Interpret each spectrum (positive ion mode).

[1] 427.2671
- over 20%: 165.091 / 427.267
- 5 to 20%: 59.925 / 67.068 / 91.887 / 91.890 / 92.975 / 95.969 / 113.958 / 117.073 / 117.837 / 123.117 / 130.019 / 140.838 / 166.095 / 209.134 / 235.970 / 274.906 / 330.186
Best ion formula, uncertain: C21H40NaO7+. Another ion of the same compound would help confirm this. It comes off at 3.7 min.
Peaks:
- 123.117 C9H15+
- 165.091 C10H13O2+
- 427.267 C21H40NaO7+ precursor

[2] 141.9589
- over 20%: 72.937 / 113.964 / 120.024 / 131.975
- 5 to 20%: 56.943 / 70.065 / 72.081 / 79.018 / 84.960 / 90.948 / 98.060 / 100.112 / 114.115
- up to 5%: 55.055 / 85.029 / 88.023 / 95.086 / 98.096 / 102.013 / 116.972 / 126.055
Likely inorganic or metal-containing ion. It comes off at 3.7 min.

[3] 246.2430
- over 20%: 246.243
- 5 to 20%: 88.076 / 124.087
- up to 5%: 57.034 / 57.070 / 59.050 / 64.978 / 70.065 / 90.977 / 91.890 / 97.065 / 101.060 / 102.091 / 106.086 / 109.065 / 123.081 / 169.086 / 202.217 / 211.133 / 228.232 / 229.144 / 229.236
Composition C14H32NO2+; not identified further. Likely class: Fatty Acyls. It comes off at 3.7 min.
Peaks:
- 57.070 C4H9+
- 59.050 C3H7O+
- 97.065 C6H9O+
- 101.060 C5H9O2+
- 202.217 C12H28NO+ (C2H4O lost)
- 228.232 C14H30NO+ (H2O lost)
- 246.243 C14H32NO2+ precursor

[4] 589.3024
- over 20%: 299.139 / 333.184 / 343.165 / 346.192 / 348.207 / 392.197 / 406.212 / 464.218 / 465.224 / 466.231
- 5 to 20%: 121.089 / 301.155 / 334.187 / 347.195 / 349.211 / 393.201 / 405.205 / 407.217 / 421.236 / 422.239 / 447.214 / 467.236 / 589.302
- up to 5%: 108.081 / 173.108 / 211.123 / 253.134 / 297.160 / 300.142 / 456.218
Ion C33H41N4O6+, likely [M+H]+ of C33H40N4O6; structure open. Likely class: Tetrapyrroles and derivatives. It comes off at 3.7 min.
Chance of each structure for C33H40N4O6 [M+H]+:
- CC=C1C(=CC2=NC(=Cc3[nH]c(CC4NC(=O)C(CC)=C4C)c(C)c3CCC(=O)O)C(CCC(=O)O)=C2C)NC(=O)C1C (in silico), p=0.13
- something else, p=0.87
Peaks:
- 211.123 C14H15N2+
- 297.160 C18H21N2O2+
- 299.139 C17H19N2O3+
- 301.155 C17H21N2O3+
- 333.184 C21H23N3O+•
- 343.165 C19H23N2O4+
- 346.192 C22H24N3O+
- 348.207 C22H26N3O+
- 392.197 C23H26N3O3+
- 405.205 C24H27N3O3+•
- 406.212 C24H28N3O3+
- 421.236 C25H31N3O3+•
- 464.218 C26H30N3O5+
- 589.302 C33H41N4O6+ precursor

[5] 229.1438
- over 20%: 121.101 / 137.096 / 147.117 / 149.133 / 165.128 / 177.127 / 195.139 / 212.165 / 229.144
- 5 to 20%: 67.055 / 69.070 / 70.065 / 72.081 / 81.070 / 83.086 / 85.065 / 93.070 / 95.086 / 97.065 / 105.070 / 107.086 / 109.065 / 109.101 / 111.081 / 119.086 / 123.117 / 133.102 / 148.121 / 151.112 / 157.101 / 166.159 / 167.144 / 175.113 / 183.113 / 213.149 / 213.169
Composition C12H21O4+; not identified further. It comes off at 3.7 min.
Peaks:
- 67.055 C5H7+
- 69.070 C5H9+
- 81.070 C6H9+
- 83.086 C6H11+
- 85.065 C5H9O+
- 93.070 C7H9+
- 95.086 C7H11+
- 97.065 C6H9O+
- 105.070 C8H9+
- 107.086 C8H11+
- 109.065 C7H9O+
- 109.101 C8H13+
- 111.081 C7H11O+
- 119.086 C9H11+
- 121.101 C9H13+
- 123.117 C9H15+
- 133.102 C10H13+ (C2H8O4 lost)
- 137.096 C9H13O+ (C3H8O3 lost)
- 147.117 C11H15+ (CH6O4 lost)
- 149.133 C11H17+ (CH4O4 lost)
- 151.112 C10H15O+ (C2H6O3 lost)
- 157.101 C12H13+ (H8O4 lost)
- 165.128 C11H17O+ (CH2O2 + H2O lost)
- 167.144 C11H19O+ (CH2O3 lost)
- 175.113 C12H15O+ (3 H2O lost)
- 229.144 C12H21O4+ precursor

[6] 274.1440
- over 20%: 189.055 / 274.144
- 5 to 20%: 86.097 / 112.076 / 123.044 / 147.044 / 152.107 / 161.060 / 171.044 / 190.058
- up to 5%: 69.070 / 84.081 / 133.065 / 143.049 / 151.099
[M+H]+ of C16H19NO3; best candidate, uncertain: O=C(C=CC=Cc1ccc(O)c(O)c1)N1CCCCC1. Likely class: Piperidines. It comes off at 3.6 min.
Chance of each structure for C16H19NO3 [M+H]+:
- O=C(C=CC=Cc1ccc(O)c(O)c1)N1CCCCC1, p=0.66
- something else, p=0.34
Peaks:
- 69.070 C5H9+
- 84.081 C5H10N+
- 86.097 C5H12N+
- 112.076 C6H10NO+
- 123.044 C7H7O2+
- 133.065 C9H9O+
- 147.044 C9H7O2+
- 152.107 C9H14NO+
- 161.060 C10H9O2+
- 171.044 C11H7O2+
- 189.055 C11H9O3+ (C5H11N lost)
- 274.144 C16H20NO3+ precursor

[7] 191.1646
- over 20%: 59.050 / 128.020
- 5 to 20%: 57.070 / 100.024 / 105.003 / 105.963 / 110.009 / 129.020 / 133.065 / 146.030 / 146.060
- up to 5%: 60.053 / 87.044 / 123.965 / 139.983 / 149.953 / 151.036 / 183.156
Ion C10H23O3+, likely [M+H]+ of C10H22O3; structure open. Some main peaks are unassigned, so the spectrum may be mixed. It comes off at 3.7 min.

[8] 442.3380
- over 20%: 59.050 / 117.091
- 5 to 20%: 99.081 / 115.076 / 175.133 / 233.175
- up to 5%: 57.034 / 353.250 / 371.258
Likely PPG (7), CC(O)COC(C)COC(C)COC(C)COC(C)COC(C)COC(C)CO (C21H44O8, [M+NH4]+). Likely class: Organooxygen compounds. It comes off at 3.7 min.
Chance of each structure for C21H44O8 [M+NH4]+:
- PPG (7), CC(O)COC(C)COC(C)COC(C)COC(C)COC(C)COC(C)CO, p=0.84
- CC(O)COCC(C)OCC(C)OCC(C)OCC(C)OCC(C)OCC(C)O, p=0.03
- something else, p=0.13
Peaks:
- 59.050 C3H7O+
- 99.081 C6H11O+
- 115.076 C6H11O2+
- 117.091 C6H13O2+
- 175.133 C9H19O3+
- 233.175 C12H25O4+

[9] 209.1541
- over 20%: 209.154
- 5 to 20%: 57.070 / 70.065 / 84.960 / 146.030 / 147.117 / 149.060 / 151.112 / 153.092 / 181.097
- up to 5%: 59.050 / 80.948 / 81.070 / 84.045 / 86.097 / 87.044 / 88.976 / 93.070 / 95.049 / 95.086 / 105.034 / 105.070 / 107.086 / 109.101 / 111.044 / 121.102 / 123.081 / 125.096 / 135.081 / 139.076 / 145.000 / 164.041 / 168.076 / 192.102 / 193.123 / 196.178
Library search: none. No formula scored well. Precursor loses C4H8 to 153.092. Fragments with one fitting formula: 153.092 C9H13O2+, 151.112 C10H15O+, 147.117 C11H15+, 139.076 C8H11O2+, 135.081 C9H11O+, 125.096 C8H13O+, 123.081 C8H11O+, 121.102 C9H13+, 111.044 C6H7O2+, 109.101 C8H13+, 107.086 C8H11+, 105.070 C8H9+, 95.086 C7H11+, 95.049 C6H7O+, 93.070 C7H9+, 87.044 C4H7O2+, 86.097 C5H12N+, 81.070 C6H9+, 59.050 C3H7O+, 57.070 C4H9+. Often a marker: 86.097 (leucine or isoleucine immonium); isomers are possible. It comes off at 3.7 min.

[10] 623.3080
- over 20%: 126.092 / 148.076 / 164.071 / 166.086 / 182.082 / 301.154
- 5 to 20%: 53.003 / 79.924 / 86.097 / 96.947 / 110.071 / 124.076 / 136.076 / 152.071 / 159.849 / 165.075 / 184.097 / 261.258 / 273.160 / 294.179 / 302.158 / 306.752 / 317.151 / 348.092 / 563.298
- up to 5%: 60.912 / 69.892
Best ion formula, uncertain: C33H43N4O8+. Another ion of the same compound would help confirm this. It comes off at 3.7 min.
Peaks:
- 53.003 C3HO+
- 86.097 C5H12N+
- 110.071 C5H8N3+
- 124.076 C7H10NO+
- 126.092 C7H12NO+
- 136.076 C8H10NO+
- 148.076 C9H10NO+
- 152.071 C8H10NO2+
- 164.071 C9H10NO2+
- 166.086 C9H12NO2+
- 182.082 C9H12NO3+
- 184.097 C9H14NO3+
- 261.258 C19H33+
- 273.160 C16H21N2O2+

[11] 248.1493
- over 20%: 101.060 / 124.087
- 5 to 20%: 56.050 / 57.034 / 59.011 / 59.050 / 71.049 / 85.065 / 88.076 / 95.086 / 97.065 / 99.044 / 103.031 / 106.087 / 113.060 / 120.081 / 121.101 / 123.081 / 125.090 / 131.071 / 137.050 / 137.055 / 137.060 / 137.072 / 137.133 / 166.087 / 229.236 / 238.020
Ion C11H22NO5+, likely [M+NH4]+ of C11H18O5; structure open. It comes off at 3.7 min.
Peaks:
- 57.034 C3H5O+
- 59.050 C3H7O+
- 71.049 C4H7O+
- 85.065 C5H9O+
- 95.086 C7H11+
- 97.065 C6H9O+
- 99.044 C5H7O2+
- 101.060 C5H9O2+
- 113.060 C6H9O2+
- 121.101 C9H13+
- 123.081 C8H11O+
- 131.071 C6H11O3+
- 137.060 C8H9O2+
- 137.133 C10H17+
- 166.087 C9H12NO2+ (C2H10O3 lost)

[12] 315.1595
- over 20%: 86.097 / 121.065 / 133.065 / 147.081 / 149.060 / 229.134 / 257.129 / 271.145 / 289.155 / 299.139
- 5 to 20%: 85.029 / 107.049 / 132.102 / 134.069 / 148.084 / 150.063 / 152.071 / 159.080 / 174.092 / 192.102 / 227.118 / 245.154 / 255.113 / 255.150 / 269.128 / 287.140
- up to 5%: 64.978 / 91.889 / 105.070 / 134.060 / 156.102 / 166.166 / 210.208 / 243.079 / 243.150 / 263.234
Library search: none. No formula scored well. Fragments with one fitting formula: 152.071 C8H10NO2+, 132.102 C6H14NO2+, 121.065 C8H9O+, 107.049 C7H7O+, 86.097 C5H12N+, 85.029 C4H5O2+. Often a marker: 86.097 (leucine or isoleucine immonium); isomers are possible. It comes off at 3.7 min.

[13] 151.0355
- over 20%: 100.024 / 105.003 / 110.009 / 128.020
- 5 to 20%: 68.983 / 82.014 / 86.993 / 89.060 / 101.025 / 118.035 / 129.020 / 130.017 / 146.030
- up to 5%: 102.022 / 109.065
Probably not a sample metabolite as such: magnesium adduct ion, MgC5H7N2O2+. It comes off at 3.7 min.

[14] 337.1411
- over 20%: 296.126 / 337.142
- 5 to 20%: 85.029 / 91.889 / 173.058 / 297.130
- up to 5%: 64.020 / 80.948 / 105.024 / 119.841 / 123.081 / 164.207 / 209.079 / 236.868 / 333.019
Composition C19H22NaO4+; not identified further. Another ion of the same compound would help confirm this. It comes off at 3.7 min.

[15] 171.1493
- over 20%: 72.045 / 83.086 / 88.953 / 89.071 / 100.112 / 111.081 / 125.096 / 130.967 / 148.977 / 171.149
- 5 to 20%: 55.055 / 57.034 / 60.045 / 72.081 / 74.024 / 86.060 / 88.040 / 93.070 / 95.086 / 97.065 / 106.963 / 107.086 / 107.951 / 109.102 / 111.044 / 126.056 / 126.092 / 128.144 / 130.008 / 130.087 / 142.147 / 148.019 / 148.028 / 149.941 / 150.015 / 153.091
Ion C9H19N2O+, likely [M+H]+ of C9H18N2O; structure open. It comes off at 3.7 min.
Peaks:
- 55.055 C4H7+
- 57.034 C3H5O+
- 60.045 C2H6NO+
- 72.045 C3H6NO+ (C6H13N lost)
- 72.081 C4H10N+ (C5H9NO lost)
- 83.086 C6H11+ (C3H8N2O lost)
- 86.060 C4H8NO+ (C5H11N lost)
- 89.071 C3H9N2O+ (C6H10 lost)
- 93.070 C7H9+ (C2H10N2O lost)
- 95.086 C7H11+ (C2H8N2O lost)
- 97.065 C6H9O+ (C3H10N2 lost)
- 100.112 C6H14N+ (C3H5NO lost)
- 107.086 C8H11+ (CH8N2O lost)
- 109.102 C8H13+ (CH6N2O lost)
- 111.081 C7H11O+ (C2H8N2 lost)
- 125.096 C8H13O+ (CH6N2 lost)
- 126.092 C7H12NO+ (C2H7N lost)
- 128.144 C8H18N+ (HNCO lost)
- 171.149 C9H19N2O+ precursor
